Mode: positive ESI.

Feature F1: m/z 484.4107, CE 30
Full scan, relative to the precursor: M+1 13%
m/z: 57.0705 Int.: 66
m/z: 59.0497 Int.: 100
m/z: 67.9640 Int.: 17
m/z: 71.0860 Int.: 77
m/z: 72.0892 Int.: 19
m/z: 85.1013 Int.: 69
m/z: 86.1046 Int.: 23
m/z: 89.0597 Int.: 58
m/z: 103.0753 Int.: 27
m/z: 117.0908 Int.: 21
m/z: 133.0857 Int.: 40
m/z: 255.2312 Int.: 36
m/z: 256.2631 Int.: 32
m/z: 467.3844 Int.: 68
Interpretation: Precursor loses NH3 to 467.3844. Fragments with one fitting formula: 103.0753 C5H11O2+, 89.0597 C4H9O2+, 85.1013 C6H13+, 71.0860 C5H11+, 59.0497 C3H7O+, 57.0705 C4H9+. Possible markers: 89.0597 (polyethylene glycol unit). Observed at 14.6 min.

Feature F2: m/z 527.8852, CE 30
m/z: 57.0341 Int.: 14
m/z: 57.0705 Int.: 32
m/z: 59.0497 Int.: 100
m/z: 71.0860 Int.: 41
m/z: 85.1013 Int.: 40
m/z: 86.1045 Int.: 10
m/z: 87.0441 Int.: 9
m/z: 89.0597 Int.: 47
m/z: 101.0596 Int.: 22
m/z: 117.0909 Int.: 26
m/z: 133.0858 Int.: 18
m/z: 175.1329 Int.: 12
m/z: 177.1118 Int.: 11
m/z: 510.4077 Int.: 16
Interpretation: Fragments with one fitting formula: 117.0909 C6H13O2+, 101.0596 C5H9O2+, 89.0597 C4H9O2+, 87.0441 C4H7O2+, 85.1013 C6H13+, 71.0860 C5H11+, 59.0497 C3H7O+, 57.0705 C4H9+, 57.0341 C3H5O+. Possible markers: 89.0597 (polyethylene glycol unit). The spectrum may be mixed. Observed at 14.7 min.

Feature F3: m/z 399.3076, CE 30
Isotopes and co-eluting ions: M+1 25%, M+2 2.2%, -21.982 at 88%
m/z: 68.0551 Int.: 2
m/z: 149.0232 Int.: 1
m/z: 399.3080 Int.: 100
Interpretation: The ion is C21H44NaO5+. Another ion of the same compound would help confirm this. Observed at 14.7 min.

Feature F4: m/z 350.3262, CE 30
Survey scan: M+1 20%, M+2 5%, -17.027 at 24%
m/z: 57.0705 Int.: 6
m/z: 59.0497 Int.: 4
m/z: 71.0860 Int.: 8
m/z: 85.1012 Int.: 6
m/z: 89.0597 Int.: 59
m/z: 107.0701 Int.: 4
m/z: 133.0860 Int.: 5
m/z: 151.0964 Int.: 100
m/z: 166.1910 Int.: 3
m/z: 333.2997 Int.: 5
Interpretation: [M+NH4]+ of C19H40O4; a weak lead is 2-[2-(2-tridecoxyethoxy)ethoxy]ethanol, CCCCCCCCCCCCCOCCOCCOCCO or something close to it. Likely class: Organooxygen compounds. Observed at 14.8 min.
Chance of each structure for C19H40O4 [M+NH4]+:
  0.57 2-[2-(2-tridecoxyethoxy)ethoxy]ethanol, CCCCCCCCCCCCCOCCOCCOCCO
  0.07 2-[2-[2-(11-methyldodecoxy)ethoxy]ethoxy]ethanol, CC(C)CCCCCCCCCCOCCOCCOCCO
  0.36 other
Fragment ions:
  333.2997 C19H41O4+ (NH3 lost)
  151.0964 C6H15O4+
  107.0701 C4H11O3+
  85.1012 C6H13+
  71.0860 C5H11+
  59.0497 C3H7O+
  57.0705 C4H9+

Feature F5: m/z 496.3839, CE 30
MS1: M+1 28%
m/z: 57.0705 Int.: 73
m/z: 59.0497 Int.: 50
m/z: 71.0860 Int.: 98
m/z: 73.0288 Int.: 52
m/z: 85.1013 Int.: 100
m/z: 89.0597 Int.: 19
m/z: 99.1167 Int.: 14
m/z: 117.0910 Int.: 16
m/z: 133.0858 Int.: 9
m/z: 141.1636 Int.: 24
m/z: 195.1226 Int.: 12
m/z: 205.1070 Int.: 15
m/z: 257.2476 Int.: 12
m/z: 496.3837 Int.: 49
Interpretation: Ion formula probably C25H54NO8+. Observed at 14.8 min.
Fragment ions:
  496.3837 C25H54NO8+ (precursor)
  257.2476 C16H33O2+
  205.1070 C9H17O5+
  195.1226 C8H19O5+
  141.1636 C10H21+
  117.0910 C6H13O2+
  99.1167 C7H15+
  89.0597 C4H9O2+
  85.1013 C6H13+
  73.0288 C3H5O2+
  71.0860 C5H11+
  59.0497 C3H7O+
  57.0705 C4H9+

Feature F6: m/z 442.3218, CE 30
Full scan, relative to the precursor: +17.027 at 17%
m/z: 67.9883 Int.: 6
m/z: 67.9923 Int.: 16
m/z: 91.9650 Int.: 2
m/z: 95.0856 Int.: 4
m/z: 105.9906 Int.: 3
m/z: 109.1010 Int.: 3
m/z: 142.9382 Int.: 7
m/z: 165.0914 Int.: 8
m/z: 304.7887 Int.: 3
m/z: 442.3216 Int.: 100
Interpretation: Fragments with one fitting formula: 165.0914 C10H13O2+, 109.1010 C8H13+, 95.0856 C7H11+. Observed at 14.8 min.

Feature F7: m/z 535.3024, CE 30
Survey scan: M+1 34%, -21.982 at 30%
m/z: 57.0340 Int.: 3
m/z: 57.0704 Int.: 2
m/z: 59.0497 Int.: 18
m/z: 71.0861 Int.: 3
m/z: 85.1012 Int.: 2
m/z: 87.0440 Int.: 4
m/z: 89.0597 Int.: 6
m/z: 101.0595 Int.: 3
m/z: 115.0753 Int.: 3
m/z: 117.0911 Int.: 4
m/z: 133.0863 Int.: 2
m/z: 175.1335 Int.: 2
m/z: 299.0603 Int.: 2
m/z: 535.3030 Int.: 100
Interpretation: Fragments with one fitting formula: 117.0911 C6H13O2+, 115.0753 C6H11O2+, 89.0597 C4H9O2+, 87.0440 C4H7O2+, 85.1012 C6H13+, 71.0861 C5H11+, 59.0497 C3H7O+, 57.0704 C4H9+, 57.0340 C3H5O+. Possible markers: 89.0597 (polyethylene glycol unit). Observed at 14.8 min.

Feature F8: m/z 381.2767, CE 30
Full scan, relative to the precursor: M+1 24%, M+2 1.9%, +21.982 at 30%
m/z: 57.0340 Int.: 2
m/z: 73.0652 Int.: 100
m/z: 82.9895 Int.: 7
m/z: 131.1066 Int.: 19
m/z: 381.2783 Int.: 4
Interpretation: Fragments with one fitting formula: 131.1066 C7H15O2+, 73.0652 C4H9O+. Tentative formulas, best first: C19H42O5P+ (score 0.32, explains 94%). Observed at 14.8 min.

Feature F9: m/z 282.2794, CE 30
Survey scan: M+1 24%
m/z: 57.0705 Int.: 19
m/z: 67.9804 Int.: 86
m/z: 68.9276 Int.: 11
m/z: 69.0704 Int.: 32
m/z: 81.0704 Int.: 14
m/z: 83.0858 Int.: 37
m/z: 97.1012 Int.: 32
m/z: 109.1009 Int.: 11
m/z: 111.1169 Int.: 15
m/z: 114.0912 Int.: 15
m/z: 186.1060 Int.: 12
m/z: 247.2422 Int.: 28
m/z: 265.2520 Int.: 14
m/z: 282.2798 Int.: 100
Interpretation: The ion is C18H36NO+. Observed at 14.8 min.
Fragment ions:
  282.2798 C18H36NO+ (precursor)
  265.2520 C18H33O+ (NH3 lost)
  247.2422 C18H31+ (H2O + NH3 lost)
  114.0912 C6H12NO+
  111.1169 C8H15+
  109.1009 C8H13+
  97.1012 C7H13+
  83.0858 C6H11+
  81.0704 C6H9+
  69.0704 C5H9+
  57.0705 C4H9+

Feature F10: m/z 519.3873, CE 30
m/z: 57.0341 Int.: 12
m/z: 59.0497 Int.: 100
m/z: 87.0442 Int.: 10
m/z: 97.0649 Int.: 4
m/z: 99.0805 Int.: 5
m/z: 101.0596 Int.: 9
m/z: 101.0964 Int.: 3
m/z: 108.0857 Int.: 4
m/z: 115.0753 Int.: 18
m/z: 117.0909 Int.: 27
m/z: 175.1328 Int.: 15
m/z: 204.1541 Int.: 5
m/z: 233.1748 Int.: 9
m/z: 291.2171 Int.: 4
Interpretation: Fragments with one fitting formula: 117.0909 C6H13O2+, 115.0753 C6H11O2+, 101.0596 C5H9O2+, 99.0805 C6H11O+, 87.0442 C4H7O2+, 59.0497 C3H7O+, 57.0341 C3H5O+. Observed at 14.9 min.

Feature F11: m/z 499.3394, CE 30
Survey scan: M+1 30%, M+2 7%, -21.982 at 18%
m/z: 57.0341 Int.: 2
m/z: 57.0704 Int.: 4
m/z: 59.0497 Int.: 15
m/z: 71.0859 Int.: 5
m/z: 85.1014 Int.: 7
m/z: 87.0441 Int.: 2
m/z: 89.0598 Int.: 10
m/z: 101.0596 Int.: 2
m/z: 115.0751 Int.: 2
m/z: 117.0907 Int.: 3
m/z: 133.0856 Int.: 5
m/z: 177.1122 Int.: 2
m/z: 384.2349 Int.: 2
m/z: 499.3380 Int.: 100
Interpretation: Ion formula probably C29H48NaO5+. Another ion of the same compound would help confirm this. Observed at 14.9 min.
Fragment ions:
  499.3380 C29H48NaO5+ (precursor)
  117.0907 C6H13O2+
  115.0751 C6H11O2+
  101.0596 C5H9O2+
  87.0441 C4H7O2+
  85.1014 C6H13+
  71.0859 C5H11+
  59.0497 C3H7O+
  57.0704 C4H9+
  57.0341 C3H5O+

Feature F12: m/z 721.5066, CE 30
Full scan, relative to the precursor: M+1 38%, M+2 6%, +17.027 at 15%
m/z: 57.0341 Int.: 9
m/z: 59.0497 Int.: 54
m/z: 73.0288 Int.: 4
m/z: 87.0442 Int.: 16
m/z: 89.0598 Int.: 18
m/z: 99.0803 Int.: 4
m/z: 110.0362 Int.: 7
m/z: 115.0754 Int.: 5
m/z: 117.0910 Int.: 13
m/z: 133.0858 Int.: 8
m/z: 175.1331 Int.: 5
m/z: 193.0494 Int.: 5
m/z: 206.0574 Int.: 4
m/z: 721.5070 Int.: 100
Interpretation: Ion formula probably C36H74NaO12+. Another ion of the same compound would help confirm this. Observed at 14.9 min.
Fragment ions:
  721.5070 C36H74NaO12+ (precursor)
  193.0494 C10H9O4+
  175.1331 C9H19O3+
  117.0910 C6H13O2+
  115.0754 C6H11O2+
  110.0362 C6H6O2+•
  99.0803 C6H11O+
  89.0598 C4H9O2+
  87.0442 C4H7O2+
  73.0288 C3H5O2+
  59.0497 C3H7O+
  57.0341 C3H5O+

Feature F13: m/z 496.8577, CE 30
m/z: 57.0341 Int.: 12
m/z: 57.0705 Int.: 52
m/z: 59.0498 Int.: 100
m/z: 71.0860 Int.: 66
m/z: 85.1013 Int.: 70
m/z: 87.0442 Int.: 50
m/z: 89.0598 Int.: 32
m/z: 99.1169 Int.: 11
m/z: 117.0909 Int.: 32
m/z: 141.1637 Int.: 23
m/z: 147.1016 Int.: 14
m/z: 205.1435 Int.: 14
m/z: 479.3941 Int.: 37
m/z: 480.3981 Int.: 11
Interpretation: Fragments with one fitting formula: 147.1016 C7H15O3+, 141.1637 C10H21+, 117.0909 C6H13O2+, 99.1169 C7H15+, 89.0598 C4H9O2+, 87.0442 C4H7O2+, 85.1013 C6H13+, 71.0860 C5H11+, 59.0498 C3H7O+, 57.0705 C4H9+, 57.0341 C3H5O+. Possible markers: 89.0598 (polyethylene glycol unit). The spectrum may be mixed. Observed at 15.0 min.

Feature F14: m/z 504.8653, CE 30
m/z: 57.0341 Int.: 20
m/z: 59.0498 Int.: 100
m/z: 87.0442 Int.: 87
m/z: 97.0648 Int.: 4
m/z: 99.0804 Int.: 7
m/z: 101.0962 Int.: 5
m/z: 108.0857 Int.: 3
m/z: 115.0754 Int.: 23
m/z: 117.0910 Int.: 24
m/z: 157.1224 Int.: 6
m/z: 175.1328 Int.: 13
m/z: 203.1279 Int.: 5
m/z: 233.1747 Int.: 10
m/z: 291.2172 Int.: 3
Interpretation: Fragments with one fitting formula: 157.1224 C9H17O2+, 117.0910 C6H13O2+, 115.0754 C6H11O2+, 99.0804 C6H11O+, 87.0442 C4H7O2+, 59.0498 C3H7O+, 57.0341 C3H5O+. The spectrum may be mixed. Observed at 15.0 min.

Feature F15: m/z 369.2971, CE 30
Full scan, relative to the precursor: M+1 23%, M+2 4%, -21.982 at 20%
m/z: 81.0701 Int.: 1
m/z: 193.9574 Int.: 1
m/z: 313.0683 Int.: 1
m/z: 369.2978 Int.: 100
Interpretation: The ion is C20H42NaO4+. Another ion of the same compound would help confirm this. Observed at 15.0 min.

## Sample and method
Mass spectrometer: Thermo Scientific Q Exactive Plus
Accession: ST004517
